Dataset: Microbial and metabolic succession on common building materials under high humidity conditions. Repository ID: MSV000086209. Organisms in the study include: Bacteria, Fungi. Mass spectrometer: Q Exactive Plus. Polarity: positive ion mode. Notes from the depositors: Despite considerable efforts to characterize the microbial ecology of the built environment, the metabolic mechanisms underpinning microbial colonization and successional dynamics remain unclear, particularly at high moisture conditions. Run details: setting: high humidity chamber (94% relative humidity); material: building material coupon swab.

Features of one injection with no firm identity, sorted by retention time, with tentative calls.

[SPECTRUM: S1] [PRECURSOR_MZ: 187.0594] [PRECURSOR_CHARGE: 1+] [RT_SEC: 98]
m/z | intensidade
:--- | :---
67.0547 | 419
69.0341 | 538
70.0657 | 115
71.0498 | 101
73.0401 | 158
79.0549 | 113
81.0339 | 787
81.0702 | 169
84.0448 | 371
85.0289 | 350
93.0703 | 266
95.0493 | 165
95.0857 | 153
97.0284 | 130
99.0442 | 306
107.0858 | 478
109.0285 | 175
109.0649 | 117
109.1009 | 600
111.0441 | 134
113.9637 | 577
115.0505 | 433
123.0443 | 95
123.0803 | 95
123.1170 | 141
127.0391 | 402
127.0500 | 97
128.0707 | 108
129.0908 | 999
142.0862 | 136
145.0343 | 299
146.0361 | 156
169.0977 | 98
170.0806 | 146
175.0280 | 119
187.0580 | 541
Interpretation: Losses from the precursor: C2H4O2 to 127.0391. By mass alone: 127.0500 C5H7N2O2+, 127.0391 C6H7O3+, 123.0443 C7H7O2+, 111.0441 C6H7O2+, 109.0649 C7H9O+, 109.0285 C6H5O2+, 99.0442 C5H7O2+, 95.0493 C6H7O+, 85.0289 C4H5O2+, 84.0448 C4H6NO+, 81.0702 C6H9+, 81.0339 C5H5O+, 79.0549 C6H7+, 71.0498 C4H7O+, 69.0341 C4H5O+, 67.0547 C5H7+. Commonly read as 84.0448 (glutamate or glutamine fragment), though other structures fit.

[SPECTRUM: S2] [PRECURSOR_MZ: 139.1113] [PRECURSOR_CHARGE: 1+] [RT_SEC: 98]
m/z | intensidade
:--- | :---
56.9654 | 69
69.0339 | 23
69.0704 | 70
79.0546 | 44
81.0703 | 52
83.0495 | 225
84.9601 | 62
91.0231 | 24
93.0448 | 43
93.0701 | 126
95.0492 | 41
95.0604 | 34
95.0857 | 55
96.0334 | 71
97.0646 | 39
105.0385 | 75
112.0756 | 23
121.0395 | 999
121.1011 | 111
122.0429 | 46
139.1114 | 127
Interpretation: Ion formula C9H15O+; adduct and structure open. Some main peaks are unassigned, so the spectrum may be mixed.

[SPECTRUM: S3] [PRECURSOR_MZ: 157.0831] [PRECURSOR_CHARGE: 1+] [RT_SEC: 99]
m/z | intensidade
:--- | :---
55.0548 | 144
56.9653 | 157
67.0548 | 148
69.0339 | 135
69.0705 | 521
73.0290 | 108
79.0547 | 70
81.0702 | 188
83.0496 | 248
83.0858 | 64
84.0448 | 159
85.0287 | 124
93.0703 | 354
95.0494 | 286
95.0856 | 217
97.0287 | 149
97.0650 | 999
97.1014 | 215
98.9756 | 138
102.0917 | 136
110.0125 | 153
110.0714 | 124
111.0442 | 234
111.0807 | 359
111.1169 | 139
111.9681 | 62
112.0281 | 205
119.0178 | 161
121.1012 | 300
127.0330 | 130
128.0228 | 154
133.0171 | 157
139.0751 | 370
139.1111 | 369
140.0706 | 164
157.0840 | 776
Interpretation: Ion formula probably C6H14NaO3+. This scan alone may not settle the call.

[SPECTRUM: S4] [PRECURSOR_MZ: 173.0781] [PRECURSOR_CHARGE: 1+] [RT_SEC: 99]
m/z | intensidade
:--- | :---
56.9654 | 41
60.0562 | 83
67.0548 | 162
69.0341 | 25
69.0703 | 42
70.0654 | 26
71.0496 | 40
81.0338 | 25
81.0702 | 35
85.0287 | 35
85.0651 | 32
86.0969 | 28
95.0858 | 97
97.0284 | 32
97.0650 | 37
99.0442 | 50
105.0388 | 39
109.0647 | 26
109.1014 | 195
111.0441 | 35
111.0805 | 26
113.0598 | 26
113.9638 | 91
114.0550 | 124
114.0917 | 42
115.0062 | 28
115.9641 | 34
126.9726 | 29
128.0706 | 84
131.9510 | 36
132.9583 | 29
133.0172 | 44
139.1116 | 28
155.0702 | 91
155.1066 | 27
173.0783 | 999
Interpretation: By mass alone: 128.0706 C6H10NO2+, 114.0550 C5H8NO2+, 99.0442 C5H7O2+, 97.0284 C5H5O2+, 70.0654 C4H8N+.

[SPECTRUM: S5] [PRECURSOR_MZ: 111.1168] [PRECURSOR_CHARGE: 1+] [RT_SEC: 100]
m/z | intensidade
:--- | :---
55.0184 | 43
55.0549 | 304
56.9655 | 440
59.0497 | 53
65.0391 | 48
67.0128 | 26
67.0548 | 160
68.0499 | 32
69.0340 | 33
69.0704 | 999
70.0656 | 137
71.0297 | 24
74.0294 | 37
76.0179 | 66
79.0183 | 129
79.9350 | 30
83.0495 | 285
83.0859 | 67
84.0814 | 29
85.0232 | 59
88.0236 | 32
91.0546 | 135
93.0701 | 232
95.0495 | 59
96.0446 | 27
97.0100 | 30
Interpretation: Losses from the precursor: C3H6 to 69.0704, C4H8 to 55.0549. By mass alone: 83.0859 C6H11+, 69.0704 C5H9+, 67.0548 C5H7+, 55.0549 C4H7+.

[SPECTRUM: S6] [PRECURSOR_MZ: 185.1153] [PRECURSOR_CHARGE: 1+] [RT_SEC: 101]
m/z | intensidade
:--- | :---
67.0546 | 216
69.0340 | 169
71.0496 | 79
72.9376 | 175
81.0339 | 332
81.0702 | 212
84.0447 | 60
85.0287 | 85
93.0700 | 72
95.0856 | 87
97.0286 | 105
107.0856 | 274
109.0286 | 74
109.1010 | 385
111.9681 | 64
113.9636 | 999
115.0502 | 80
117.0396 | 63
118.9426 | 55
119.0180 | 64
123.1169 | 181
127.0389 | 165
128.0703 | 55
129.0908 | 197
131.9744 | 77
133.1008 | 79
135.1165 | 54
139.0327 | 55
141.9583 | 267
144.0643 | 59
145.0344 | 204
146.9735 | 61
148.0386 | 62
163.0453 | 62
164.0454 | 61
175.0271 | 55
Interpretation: By mass alone: 135.1165 C10H15+, 133.1008 C10H13+, 127.0389 C6H7O3+, 123.1169 C9H15+, 115.0502 C4H7N2O2+, 109.1010 C8H13+, 107.0856 C8H11+, 95.0856 C7H11+, 93.0700 C7H9+.

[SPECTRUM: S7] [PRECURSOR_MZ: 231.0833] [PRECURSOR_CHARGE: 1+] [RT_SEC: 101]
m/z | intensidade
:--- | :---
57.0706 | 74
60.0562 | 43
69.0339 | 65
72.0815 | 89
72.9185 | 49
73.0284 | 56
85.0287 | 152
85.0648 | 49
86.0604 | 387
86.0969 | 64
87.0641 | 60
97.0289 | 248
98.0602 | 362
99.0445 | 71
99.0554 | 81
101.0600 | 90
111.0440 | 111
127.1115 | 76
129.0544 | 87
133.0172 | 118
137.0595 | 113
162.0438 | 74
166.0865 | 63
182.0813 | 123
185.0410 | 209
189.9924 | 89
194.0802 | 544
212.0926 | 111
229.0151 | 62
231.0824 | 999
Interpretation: Losses from the precursor: C2H6O to 185.0410. By mass alone: 101.0600 C5H9O2+, 85.0648 C5H9O+, 73.0284 C3H5O2+, 69.0339 C4H5O+, 57.0706 C4H9+.

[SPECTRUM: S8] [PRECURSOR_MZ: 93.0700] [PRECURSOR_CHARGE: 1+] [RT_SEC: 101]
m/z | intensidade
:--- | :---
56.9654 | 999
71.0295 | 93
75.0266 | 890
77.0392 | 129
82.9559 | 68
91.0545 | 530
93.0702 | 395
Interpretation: Ion formula probably C7H9+. This scan alone may not settle the call. Some main peaks are unassigned, so the spectrum may be mixed.

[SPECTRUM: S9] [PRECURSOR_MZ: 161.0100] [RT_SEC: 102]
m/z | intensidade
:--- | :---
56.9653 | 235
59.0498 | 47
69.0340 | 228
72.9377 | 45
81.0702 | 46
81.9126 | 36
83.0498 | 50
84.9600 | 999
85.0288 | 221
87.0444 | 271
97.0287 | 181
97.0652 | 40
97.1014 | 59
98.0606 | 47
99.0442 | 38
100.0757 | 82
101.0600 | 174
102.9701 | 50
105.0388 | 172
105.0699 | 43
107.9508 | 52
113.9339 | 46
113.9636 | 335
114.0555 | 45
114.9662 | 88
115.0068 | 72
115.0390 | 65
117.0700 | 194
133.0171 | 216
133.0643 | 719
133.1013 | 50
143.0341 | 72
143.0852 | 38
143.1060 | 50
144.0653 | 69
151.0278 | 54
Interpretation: Reads as inorganic or metal-containing ion. This scan alone may not settle the call.

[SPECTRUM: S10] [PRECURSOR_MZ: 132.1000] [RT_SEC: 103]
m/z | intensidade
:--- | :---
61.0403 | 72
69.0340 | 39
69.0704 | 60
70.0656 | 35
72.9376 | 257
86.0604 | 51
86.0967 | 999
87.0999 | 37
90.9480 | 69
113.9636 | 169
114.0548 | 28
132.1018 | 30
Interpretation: Likely formula C6H13NO2 ([M+H]+, ion C6H14NO2+).
Peak assignments: 69.0704 C5H9+ (CH5NO2 lost); 86.0604 C4H8NO+ (C2H6O lost); 86.0967 C5H12N+ (CH2O2 lost); 132.1018 C6H14NO2+ (precursor)

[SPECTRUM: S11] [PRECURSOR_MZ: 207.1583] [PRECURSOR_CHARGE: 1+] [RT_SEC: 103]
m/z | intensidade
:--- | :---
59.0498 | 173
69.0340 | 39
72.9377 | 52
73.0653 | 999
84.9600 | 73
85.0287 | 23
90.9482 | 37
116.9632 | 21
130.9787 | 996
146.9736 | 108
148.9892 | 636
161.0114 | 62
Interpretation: Likely formula C10H22O4 ([M+H]+, ion C10H23O4+). Some main peaks are unassigned, so the spectrum may be mixed.

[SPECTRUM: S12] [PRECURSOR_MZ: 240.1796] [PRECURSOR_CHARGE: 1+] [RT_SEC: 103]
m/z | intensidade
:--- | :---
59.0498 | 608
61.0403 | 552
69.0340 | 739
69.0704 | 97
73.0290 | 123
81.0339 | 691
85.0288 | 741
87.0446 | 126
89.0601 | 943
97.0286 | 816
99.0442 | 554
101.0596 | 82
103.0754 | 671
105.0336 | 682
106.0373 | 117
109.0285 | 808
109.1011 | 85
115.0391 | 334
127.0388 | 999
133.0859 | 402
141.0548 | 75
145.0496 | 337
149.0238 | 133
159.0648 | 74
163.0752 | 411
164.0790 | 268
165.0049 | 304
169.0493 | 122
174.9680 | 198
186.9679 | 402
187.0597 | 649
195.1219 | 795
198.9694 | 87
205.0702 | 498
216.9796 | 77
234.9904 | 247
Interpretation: Ion formula C10H26NO5+; adduct and structure open. Class: Organooxygen compounds. This scan alone may not settle the call.
Peak assignments: 59.0498 C3H7O+ (C7H19NO4 lost); 69.0340 C4H5O+ (C6H21NO4 lost); 69.0704 C5H9+ (C5H17NO5 lost); 73.0290 C3H5O2+ (C7H21NO3 lost); 81.0339 C5H5O+ (C5H21NO4 lost); 85.0288 C4H5O2+ (C6H21NO3 lost); 87.0446 C4H7O2+ (C6H19NO3 lost); 89.0601 C4H9O2+ (C6H17NO3 lost); 97.0286 C5H5O2+ (C5H21NO3 lost); 99.0442 C5H7O2+ (C5H19NO3 lost); 101.0596 C5H9O2+ (C5H17NO3 lost); 103.0754 C5H11O2+ (C5H15NO3 lost); 109.1011 C8H13+ (C2H13NO5 lost); 115.0391 C5H7O3+ (C5H19NO2 lost); 195.1219 C8H19O5+ (C2H7N lost)

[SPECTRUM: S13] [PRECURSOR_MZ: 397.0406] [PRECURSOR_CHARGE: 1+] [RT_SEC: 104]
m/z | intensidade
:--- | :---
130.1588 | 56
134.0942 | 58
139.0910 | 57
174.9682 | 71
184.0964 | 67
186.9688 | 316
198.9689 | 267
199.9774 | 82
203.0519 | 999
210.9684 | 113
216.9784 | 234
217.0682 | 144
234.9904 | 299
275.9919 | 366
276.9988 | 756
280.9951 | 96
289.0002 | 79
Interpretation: Losses from the precursor: C6H10O5 to 234.9904, C6H12O6 to 216.9784. By mass alone: 130.1588 C8H20N+.

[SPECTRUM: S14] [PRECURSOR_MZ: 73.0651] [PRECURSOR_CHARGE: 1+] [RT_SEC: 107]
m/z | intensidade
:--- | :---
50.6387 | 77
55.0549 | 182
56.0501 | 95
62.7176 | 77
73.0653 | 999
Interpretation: Likely formula C4H8O ([M+H]+, ion C4H9O+).

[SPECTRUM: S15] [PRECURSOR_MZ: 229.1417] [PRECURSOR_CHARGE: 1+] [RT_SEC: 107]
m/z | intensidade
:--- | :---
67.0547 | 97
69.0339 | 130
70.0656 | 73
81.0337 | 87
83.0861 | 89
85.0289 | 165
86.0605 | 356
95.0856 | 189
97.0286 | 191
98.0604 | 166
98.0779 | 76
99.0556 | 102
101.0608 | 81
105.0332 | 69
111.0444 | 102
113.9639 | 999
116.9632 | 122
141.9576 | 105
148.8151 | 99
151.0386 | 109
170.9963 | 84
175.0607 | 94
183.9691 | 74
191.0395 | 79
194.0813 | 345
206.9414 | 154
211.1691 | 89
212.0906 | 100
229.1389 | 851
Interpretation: By mass alone: 97.0286 C5H5O2+, 95.0856 C7H11+, 81.0337 C5H5O+, 70.0656 C4H8N+.

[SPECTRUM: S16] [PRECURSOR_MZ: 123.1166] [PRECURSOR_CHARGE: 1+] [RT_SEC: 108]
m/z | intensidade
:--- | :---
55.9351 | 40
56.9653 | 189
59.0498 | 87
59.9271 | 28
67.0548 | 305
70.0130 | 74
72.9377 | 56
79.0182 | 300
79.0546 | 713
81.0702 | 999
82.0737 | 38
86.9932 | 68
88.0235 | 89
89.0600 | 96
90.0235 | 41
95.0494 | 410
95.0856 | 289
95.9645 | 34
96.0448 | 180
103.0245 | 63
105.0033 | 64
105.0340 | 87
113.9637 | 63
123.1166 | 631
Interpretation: Ion formula probably C9H15+. Possibly formed in the source.
Peak assignments: 67.0548 C5H7+ (C4H8 lost); 79.0546 C6H7+ (C3H8 lost); 81.0702 C6H9+ (C3H6 lost); 95.0856 C7H11+ (C2H4 lost); 123.1166 C9H15+ (precursor)
